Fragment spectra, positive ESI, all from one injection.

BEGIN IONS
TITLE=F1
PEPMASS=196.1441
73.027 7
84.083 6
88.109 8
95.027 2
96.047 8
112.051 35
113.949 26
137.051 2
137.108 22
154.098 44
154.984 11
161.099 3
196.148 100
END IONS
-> Mass differences fit C3H6 to 154.098. Fragments with one fitting formula: 154.098 C7H12N3O+, 137.108 C8H13N2+, 112.051 C4H6N3O+. Elutes at 17.8 min.

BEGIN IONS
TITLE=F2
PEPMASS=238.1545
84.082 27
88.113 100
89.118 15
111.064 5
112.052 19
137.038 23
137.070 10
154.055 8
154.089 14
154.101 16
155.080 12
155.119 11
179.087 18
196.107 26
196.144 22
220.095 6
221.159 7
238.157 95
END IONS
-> Tentative composition C12H20N3O2+. This ion alone may not settle the call. Elutes at 17.8 min.

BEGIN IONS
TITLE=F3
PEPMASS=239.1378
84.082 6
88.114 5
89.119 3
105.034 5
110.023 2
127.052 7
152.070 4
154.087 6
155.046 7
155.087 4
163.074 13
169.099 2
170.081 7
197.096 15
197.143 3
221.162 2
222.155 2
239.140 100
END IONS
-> Fragments with one fitting formula: 110.023 C5H4NO2+. Elutes at 17.8 min.

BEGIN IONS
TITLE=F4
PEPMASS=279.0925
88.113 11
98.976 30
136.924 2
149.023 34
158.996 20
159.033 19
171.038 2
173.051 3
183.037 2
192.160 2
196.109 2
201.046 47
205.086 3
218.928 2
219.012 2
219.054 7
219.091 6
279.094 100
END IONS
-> [M+H]+ of C18H15OP: Triphenylphosphine oxide, O=P(c1ccccc1)(c1ccccc1)c1ccccc1, or an isomer much like it. Elutes at 17.9 min.

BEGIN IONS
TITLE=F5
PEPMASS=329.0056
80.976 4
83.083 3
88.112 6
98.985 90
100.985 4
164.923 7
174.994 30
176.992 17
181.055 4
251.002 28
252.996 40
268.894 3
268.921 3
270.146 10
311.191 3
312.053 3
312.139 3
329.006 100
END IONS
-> Tentative composition C9H19Cl3O4P+. What was isolated is the M+2 isotope of that ion. Elutes at 17.9 min.

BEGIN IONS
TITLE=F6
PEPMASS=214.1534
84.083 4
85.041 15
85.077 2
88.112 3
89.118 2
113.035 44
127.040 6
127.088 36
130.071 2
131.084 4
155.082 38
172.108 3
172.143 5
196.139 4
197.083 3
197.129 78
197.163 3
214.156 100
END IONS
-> Tentative composition C10H20N3O2+. Elutes at 17.9 min.
Annotated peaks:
113.035: C4H5N2O2+
127.088: C6H11N2O+ (loss of C4H9NO)
155.082: C7H11N2O2+ (loss of C3H9N)
172.108: C7H14N3O2+ (loss of C3H6)
197.129: C10H17N2O2+ (loss of NH3)
214.156: C10H20N3O2+ precursor

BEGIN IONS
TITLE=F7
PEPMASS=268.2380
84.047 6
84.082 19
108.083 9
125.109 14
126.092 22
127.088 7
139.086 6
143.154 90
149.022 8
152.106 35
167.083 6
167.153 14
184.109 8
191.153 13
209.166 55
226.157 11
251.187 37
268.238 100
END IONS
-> Tentative composition C15H30N3O+. This ion alone may not settle the call. Elutes at 17.9 min.

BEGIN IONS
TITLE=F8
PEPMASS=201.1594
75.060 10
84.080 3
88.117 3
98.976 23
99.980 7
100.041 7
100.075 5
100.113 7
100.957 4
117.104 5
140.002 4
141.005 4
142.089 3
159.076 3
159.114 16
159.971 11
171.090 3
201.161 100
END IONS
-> Tentative composition C10H21N2O2+. The call may need more than this one scan. Elutes at 17.9 min.

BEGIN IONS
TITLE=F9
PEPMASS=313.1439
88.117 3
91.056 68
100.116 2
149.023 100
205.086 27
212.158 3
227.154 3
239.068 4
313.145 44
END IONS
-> Likely Benzyl butyl phthalate, CCCCOC(=O)c1ccccc1C(=O)OCc1ccccc1 or a close isomer (C19H20O4, [M+H]+). Class: Benzene and substituted derivatives. A better scan would help confirm this. Elutes at 17.9 min.
Possible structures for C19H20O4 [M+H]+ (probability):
Benzyl butyl phthalate, CCCCOC(=O)c1ccccc1C(=O)OCc1ccccc1 0.80
none of these 0.20
Annotated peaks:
149.023: C8H5O3+
205.086: C12H13O3+
313.145: C19H21O4+ precursor

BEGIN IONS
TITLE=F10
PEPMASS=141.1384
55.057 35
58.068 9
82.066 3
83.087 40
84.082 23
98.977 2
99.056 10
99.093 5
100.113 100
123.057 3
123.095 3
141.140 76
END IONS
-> Tentative composition C8H17N2+. Elutes at 18.0 min.
Annotated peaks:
83.087: C6H11+ (loss of C2H6N2)
99.093: C5H11N2+ (loss of C3H6)
100.113: C6H14N+ (loss of C2H3N)
141.140: C8H17N2+ precursor

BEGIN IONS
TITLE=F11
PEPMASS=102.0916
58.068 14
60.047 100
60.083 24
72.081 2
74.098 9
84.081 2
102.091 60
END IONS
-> Tentative composition C5H12NO+. Elutes at 18.0 min.

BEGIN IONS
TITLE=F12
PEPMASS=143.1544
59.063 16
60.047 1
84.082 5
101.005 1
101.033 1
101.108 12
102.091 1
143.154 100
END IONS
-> Likely formula C8H18N2 ([M+H]+, ion C8H19N2+). Class: Organonitrogen compounds. Elutes at 18.0 min.
Possible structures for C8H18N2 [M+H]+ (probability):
N,N'-di(propan-2-yl)ethene-1,2-diamine, CC(C)NC=CNC(C)C 0.06
N,N'-di(propan-2-yl)ethanimidamide, CC(=NC(C)C)NC(C)C 0.06
none of these 0.88
Annotated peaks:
84.082: C5H10N+ (loss of C3H9N)
101.108: C5H13N2+ (loss of C3H6)
143.154: C8H19N2+ precursor

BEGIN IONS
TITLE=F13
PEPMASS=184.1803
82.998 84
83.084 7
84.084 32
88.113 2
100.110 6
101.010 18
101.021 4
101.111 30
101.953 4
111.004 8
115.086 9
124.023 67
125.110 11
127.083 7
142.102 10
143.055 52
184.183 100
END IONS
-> Tentative composition C10H22N3+. This ion alone may not settle the call. Much of the strong signal is not assigned to this ion. Elutes at 18.0 min.

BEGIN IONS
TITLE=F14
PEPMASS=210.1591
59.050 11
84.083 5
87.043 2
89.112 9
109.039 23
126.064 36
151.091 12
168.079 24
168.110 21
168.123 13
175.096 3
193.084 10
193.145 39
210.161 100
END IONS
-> Tentative composition C11H20N3O+. A better scan would help confirm this. Elutes at 18.0 min.

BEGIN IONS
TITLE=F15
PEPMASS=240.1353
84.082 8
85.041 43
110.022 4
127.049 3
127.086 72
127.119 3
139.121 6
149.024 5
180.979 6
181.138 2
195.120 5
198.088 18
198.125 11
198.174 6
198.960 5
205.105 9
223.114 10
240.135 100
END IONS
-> Mass differences fit C2H2O to 198.125, C3H6 to 198.088. Elutes at 18.0 min.

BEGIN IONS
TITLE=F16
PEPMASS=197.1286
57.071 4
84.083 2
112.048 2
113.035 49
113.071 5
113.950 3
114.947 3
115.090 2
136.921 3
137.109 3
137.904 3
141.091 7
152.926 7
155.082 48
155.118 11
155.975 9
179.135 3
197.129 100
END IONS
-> Likely formula C10H16N2O2 ([M+H]+, ion C10H17N2O2+). A better scan would help confirm this. Elutes at 18.1 min.
Annotated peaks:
57.071: C4H9+
113.035: C4H5N2O2+ (loss of C6H12)
113.071: C5H9N2O+ (loss of C5H8O)
141.091: C8H13O2+ (loss of C2H4N2)
155.082: C7H11N2O2+ (loss of C3H6)
155.118: C8H15N2O+ (loss of C2H2O)
197.129: C10H17N2O2+ precursor

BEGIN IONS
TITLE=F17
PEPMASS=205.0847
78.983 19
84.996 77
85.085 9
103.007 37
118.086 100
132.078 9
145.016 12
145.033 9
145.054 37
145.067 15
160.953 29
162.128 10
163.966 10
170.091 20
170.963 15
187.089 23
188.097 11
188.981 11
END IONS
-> Probably not a sample metabolite as such: calcium adduct ion, CaC6H17N2O3+. A better scan would help confirm this. Elutes at 18.1 min.

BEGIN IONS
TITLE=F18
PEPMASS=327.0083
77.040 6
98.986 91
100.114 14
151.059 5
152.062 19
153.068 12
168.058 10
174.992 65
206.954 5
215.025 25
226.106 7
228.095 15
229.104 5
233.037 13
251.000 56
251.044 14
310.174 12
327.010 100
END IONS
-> Tentative composition C9H19Cl3O4P+. A better scan would help confirm this. Elutes at 18.1 min.

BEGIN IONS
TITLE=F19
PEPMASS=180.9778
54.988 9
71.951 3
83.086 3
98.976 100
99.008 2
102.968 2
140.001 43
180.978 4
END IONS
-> Reads as inorganic or metal-containing ion. Elutes at 18.1 min.

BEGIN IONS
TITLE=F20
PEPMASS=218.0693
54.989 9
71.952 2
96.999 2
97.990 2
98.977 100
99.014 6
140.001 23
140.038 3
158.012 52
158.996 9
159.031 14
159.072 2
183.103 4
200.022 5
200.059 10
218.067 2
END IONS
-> Probably not a sample metabolite as such: calcium adduct ion, CaC7H16NO4+. Elutes at 18.2 min.

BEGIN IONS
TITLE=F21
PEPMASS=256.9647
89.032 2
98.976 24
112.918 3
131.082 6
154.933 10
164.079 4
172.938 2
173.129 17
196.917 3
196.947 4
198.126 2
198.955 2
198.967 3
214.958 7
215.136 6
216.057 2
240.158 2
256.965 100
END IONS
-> Reads as inorganic or metal-containing ion. Elutes at 18.2 min.

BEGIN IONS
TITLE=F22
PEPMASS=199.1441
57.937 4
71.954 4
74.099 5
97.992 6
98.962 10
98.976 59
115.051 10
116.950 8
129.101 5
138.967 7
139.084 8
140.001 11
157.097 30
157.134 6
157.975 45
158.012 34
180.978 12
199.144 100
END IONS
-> Mass differences fit C2H2O to 157.134, C3H6 to 157.097. Fragments with one fitting formula: 115.051 C4H7N2O2+. Elutes at 18.2 min.

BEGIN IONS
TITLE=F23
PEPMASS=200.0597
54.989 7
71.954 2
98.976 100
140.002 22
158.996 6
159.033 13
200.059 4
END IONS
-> Probably not a sample metabolite as such: calcium adduct ion, CaC7H14NO3+. Elutes at 18.2 min.

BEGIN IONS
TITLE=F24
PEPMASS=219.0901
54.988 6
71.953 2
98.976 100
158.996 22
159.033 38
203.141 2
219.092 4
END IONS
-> Reads as metal adduct ion. Elutes at 18.2 min.

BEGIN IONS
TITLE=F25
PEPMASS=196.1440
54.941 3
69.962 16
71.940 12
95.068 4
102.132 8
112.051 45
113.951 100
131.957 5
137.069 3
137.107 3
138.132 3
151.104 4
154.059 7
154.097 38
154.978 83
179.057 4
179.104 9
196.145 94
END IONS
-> Tentative composition C10H18N3O+. This ion alone may not settle the call. Elutes at 18.3 min.

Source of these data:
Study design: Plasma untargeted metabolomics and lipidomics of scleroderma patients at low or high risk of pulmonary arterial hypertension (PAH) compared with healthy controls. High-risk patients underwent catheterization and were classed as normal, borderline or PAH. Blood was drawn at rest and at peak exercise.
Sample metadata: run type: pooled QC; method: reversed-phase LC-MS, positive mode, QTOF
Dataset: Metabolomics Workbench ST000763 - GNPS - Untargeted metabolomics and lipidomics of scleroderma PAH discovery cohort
